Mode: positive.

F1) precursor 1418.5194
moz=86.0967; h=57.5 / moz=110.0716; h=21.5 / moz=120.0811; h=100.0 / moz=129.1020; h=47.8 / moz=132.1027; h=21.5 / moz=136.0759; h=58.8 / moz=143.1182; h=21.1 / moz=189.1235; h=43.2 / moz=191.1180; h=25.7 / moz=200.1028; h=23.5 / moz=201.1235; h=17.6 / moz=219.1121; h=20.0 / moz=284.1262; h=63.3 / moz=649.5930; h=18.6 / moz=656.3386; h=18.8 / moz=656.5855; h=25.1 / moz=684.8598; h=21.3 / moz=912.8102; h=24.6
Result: Low-mass fragments fit 143.1182 C7H15N2O+, 136.0759 C8H10NO+, 132.1027 C6H14NO2+, 120.0811 C8H10N+, 110.0716 C5H8N3+, 86.0967 C5H12N+. RT 5.5 min.

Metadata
Organism or sample type: Homo sapiens
Instrument: maXis
Preparation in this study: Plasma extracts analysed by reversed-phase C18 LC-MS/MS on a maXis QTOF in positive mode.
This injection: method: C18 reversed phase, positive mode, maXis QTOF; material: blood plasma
Dataset: ONR - Human-Plasma - QTOF
Keywords: human, plasma
